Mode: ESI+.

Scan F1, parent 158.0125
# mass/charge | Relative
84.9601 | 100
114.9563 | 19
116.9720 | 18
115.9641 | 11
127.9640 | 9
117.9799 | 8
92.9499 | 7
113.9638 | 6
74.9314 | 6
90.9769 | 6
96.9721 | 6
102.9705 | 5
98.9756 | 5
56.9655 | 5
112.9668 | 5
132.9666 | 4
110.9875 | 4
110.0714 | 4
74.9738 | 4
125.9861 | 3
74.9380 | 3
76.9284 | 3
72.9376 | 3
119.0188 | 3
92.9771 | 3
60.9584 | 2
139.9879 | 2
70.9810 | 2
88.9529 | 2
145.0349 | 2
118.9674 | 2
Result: Reads as inorganic or metal-containing ion. Retention 49 s.

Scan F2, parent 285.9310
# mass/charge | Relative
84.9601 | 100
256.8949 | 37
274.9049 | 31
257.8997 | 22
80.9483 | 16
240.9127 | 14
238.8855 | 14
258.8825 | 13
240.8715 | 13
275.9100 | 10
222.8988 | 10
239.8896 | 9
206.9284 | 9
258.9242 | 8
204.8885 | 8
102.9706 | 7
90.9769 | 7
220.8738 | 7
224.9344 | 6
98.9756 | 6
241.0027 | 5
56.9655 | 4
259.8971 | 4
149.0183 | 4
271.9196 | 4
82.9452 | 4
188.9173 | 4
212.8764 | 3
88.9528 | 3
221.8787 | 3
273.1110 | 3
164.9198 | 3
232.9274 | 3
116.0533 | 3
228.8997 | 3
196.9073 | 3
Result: Reads as inorganic or metal-containing ion. Retention 49 s.

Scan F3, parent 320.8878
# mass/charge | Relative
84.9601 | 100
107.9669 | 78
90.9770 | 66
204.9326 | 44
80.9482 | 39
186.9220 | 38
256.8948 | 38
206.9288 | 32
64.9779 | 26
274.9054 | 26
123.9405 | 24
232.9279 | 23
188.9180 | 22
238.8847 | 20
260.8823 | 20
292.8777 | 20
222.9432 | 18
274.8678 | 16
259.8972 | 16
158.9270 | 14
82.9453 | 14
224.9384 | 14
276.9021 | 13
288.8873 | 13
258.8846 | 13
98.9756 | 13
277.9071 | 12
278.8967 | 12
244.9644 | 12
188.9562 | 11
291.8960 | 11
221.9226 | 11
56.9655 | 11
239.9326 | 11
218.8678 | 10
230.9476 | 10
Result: Reads as inorganic or metal-containing ion. Retention 49 s.

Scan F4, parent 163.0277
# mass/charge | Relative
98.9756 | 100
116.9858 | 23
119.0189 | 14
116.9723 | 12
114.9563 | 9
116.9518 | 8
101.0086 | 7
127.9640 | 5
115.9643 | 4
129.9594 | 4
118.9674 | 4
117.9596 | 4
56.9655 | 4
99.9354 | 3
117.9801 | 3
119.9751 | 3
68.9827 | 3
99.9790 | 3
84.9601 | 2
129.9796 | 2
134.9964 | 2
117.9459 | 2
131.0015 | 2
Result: Reads as inorganic or metal-containing ion. Retention 50 s.

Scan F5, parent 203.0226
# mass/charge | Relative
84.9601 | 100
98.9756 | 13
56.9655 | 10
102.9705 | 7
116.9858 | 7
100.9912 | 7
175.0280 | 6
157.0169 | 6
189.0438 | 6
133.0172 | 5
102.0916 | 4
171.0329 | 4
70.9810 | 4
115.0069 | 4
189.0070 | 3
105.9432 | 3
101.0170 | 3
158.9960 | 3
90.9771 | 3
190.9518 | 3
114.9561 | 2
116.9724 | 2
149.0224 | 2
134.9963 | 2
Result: Reads as calcium adduct ion (CaC6H11O5+). A better scan would help confirm this. Retention 50 s.

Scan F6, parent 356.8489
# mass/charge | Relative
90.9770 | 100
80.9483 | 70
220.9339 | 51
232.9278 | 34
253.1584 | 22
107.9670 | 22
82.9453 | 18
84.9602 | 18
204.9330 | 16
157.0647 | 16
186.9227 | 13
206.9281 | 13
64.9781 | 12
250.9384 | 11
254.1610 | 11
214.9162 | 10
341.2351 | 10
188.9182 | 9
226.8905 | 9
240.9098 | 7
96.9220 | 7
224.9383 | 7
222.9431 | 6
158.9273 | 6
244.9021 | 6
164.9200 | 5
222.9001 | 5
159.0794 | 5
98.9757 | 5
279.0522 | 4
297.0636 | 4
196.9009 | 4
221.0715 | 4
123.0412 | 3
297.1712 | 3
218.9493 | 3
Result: Reads as inorganic or metal-containing ion. Retention 50 s.

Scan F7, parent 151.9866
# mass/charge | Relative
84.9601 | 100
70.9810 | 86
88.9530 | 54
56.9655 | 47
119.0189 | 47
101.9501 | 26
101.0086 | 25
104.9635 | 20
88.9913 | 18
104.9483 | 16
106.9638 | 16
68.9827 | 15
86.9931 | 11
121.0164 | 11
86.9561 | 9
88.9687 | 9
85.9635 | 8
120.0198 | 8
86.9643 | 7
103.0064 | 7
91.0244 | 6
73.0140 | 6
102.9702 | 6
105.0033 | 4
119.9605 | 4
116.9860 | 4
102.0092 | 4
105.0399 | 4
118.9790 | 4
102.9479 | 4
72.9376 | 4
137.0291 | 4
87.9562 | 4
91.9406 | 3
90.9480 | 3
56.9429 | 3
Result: Reads as inorganic or metal-containing ion. Retention 50 s.

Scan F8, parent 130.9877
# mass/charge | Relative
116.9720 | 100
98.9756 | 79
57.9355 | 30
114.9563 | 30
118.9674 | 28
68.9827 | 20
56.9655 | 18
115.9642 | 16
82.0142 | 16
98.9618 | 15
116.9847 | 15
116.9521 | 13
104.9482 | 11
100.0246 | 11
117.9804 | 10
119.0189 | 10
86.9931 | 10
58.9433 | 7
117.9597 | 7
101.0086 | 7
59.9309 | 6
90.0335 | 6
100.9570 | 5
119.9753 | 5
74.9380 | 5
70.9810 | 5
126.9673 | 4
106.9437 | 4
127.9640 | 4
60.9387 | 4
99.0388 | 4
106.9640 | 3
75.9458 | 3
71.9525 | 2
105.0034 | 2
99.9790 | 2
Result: Reads as inorganic or metal-containing ion. Retention 50 s.

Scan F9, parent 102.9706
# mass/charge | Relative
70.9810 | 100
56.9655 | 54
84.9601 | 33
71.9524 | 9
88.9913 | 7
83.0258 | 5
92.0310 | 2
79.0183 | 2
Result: Reads as calcium adduct ion (CaCH3O3+). Retention 51 s.

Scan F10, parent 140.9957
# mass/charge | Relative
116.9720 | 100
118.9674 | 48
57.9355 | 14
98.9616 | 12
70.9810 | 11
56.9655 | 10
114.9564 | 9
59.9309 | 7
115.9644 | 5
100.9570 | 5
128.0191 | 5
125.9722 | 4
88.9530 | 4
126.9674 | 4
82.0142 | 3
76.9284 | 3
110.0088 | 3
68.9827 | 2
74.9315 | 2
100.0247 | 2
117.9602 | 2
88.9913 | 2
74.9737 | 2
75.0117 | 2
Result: Reads as inorganic or metal-containing ion. Retention 51 s.

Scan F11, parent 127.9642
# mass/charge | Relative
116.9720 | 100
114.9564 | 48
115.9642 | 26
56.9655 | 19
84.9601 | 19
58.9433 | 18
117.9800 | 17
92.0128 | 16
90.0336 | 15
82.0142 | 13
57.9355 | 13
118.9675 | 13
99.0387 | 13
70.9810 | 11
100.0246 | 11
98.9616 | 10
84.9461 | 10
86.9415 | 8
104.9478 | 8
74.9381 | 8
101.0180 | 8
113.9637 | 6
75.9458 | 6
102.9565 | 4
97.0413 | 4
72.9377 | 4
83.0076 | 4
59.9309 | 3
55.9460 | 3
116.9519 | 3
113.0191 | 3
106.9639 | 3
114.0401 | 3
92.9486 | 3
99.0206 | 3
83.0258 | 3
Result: Reads as inorganic or metal-containing ion. Retention 51 s.

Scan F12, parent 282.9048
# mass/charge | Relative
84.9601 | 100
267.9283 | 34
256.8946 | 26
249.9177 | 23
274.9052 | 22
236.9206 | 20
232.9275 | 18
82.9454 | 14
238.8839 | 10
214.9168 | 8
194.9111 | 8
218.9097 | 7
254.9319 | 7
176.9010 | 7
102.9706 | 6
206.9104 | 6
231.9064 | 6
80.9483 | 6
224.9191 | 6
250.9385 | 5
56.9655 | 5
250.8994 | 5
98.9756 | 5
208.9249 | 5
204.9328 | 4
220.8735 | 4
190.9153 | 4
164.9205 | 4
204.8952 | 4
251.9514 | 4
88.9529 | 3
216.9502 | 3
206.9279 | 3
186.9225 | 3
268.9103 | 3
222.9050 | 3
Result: Reads as inorganic or metal-containing ion. Retention 51 s.

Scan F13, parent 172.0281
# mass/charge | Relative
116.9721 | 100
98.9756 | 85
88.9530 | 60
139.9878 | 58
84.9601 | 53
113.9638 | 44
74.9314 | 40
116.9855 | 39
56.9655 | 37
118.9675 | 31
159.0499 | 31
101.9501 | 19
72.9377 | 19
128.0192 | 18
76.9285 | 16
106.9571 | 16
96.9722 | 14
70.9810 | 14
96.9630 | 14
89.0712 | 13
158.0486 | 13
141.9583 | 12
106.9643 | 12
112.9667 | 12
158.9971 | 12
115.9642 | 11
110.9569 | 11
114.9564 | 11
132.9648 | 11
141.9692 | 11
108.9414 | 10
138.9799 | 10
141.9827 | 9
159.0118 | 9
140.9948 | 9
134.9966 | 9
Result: Reads as inorganic or metal-containing ion. Retention 51 s.

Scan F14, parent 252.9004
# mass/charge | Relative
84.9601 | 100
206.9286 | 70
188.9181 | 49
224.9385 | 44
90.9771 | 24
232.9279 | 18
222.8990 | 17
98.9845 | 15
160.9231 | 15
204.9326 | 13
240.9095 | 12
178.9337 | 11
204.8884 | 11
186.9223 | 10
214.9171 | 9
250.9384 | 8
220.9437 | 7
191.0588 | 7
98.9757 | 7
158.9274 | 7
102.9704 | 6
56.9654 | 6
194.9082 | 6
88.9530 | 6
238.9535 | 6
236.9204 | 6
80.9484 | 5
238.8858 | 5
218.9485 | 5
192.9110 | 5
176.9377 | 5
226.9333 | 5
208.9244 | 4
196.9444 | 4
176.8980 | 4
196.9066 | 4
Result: Reads as inorganic or metal-containing ion. Retention 51 s.

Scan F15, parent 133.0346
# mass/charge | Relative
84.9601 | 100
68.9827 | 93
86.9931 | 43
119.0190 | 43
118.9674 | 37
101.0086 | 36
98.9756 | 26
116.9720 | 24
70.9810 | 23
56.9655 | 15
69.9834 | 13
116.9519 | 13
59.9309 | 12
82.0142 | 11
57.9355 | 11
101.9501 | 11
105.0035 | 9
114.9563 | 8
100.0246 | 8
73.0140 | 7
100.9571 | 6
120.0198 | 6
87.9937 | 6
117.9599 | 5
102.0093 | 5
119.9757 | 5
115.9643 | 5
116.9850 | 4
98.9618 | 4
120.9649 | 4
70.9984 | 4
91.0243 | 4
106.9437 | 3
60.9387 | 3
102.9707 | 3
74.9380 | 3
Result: Reads as magnesium adduct ion (MgC3H9O4+). Retention 52 s.

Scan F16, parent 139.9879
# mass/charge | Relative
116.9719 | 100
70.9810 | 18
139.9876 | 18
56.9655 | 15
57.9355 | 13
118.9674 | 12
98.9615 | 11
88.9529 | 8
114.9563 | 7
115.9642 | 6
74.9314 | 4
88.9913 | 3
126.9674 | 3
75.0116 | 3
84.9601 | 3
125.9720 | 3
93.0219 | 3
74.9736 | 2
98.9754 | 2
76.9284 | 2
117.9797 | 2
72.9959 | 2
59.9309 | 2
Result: Reads as inorganic or metal-containing ion. Retention 52 s.

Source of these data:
Source: Nelumbo nucifera
MS platform: Q Exactive
Study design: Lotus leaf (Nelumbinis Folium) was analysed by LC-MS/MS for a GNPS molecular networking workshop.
Run details: material: leaf; method: Q Exactive
Study: Workshop molecular network
Keywords: Lotus leaf (Nelumbinis Folium), GNPS
